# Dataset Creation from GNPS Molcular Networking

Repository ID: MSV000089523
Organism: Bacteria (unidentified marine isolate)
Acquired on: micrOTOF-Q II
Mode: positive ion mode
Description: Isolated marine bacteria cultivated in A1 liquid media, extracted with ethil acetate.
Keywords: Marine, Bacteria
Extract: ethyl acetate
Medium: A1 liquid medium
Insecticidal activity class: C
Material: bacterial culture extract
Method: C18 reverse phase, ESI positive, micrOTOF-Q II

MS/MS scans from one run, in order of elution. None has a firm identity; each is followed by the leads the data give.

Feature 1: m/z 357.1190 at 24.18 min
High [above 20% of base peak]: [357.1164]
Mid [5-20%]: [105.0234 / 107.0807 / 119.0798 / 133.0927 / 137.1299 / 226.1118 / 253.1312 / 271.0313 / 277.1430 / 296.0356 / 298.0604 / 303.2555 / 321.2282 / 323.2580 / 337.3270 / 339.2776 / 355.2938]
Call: Ion formula probably C20H18N2NaO3+. This ion alone may not settle the call.

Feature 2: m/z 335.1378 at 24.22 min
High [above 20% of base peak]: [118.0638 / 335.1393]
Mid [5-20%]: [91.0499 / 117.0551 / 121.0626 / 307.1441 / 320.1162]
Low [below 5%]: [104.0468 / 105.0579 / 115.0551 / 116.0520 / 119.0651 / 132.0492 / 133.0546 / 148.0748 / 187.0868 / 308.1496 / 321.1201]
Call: Likely formula C20H18N2O3 ([M+H]+, ion C20H19N2O3+). Confidence 0.83.
Chance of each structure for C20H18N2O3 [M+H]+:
- COc1ccc(C=c2[nH]c(=O)c(=Cc3ccccc3)nc2OC)cc1 0.09
- COc1ccc(C=c2[nH]c(=O)c(=Cc3ccccc3)n(C)c2=O)cc1 0.05
- something else 0.86

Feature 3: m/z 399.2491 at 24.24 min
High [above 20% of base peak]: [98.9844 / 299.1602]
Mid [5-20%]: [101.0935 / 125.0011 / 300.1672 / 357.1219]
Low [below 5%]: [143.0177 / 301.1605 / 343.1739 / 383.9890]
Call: Tentatively Tri(butoxyethyl)phosphate, CCCCOCCOP(=O)(OCCOCCCC)OCCOCCCC (C18H39O7P, [M+H]+). Likely class: Organic phosphoric acids and derivatives. Confidence 0.57.
Chance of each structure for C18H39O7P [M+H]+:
- Tri(butoxyethyl)phosphate, CCCCOCCOP(=O)(OCCOCCCC)OCCOCCCC 0.57
- tris(1-propoxypropyl) phosphate, CCCOC(CC)OP(=O)(OC(CC)OCCC)OC(CC)OCCC 0.05
- tris(3-hydroxyhexyl) phosphate, CCCC(O)CCOP(=O)(OCCC(O)CCC)OCCC(O)CCC 0.04
- something else 0.34

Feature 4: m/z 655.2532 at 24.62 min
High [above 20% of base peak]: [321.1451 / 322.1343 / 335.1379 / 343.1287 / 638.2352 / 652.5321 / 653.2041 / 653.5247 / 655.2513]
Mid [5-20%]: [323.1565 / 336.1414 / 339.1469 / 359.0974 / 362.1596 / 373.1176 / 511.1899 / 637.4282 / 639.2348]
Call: Ranked ion formulas (unconfirmed): C33H39N2O12+ (69% of fragment height).

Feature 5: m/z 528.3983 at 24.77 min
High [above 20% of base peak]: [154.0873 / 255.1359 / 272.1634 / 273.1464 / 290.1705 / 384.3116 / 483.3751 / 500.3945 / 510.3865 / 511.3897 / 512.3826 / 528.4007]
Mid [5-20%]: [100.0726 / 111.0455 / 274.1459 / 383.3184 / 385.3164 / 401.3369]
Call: Mass differences fit H2O to 510.3865, CH3NO to 483.3751. Likely formula C28H53N3O6 ([M+H]+, ion C28H54N3O6+). Confidence 0.79.

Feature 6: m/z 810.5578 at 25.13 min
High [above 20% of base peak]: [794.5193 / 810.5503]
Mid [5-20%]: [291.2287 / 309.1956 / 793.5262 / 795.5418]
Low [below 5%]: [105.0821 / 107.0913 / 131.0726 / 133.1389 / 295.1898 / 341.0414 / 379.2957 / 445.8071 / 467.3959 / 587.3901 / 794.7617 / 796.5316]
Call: Mass differences fit NH3 to 793.5262. Ion formula probably C41H80NO14+. This scan alone may not settle the call. Confidence 0.87.

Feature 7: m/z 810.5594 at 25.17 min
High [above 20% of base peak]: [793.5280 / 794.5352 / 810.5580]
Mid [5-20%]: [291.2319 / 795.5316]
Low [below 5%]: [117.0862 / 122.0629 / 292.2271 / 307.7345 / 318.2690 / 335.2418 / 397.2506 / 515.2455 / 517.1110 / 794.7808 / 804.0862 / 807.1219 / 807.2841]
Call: Mass differences fit NH3 to 793.5280. Ion formula probably C41H80NO14+. This scan alone may not settle the call. Confidence 0.85.

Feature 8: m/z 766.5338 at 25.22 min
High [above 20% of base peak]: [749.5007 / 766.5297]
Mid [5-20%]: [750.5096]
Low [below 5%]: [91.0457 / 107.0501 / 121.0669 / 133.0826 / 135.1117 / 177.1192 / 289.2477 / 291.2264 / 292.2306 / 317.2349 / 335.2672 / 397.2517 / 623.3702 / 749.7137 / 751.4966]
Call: Mass differences fit NH3 to 749.5007. Likely formula C39H72O13 ([M+NH4]+, ion C39H76NO13+). Confidence 0.78.
Chance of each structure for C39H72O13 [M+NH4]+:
- CCCCCCCCCc1ccc(OCCOCCOCCOCCOCCOCCOCCOCCOCCOCCOCCOCCO)cc1 0.48
- CCCCC(CCCC)c1ccc(OCCOCCOCCOCCOCCOCCOCCOCCOCCOCCOCCOCCO)cc1 0.06
- CCCCCCC(C)(C)c1ccc(OCCOCCOCCOCCOCCOCCOCCOCCOCCOCCOCCOCCO)cc1 0.04
- something else 0.42
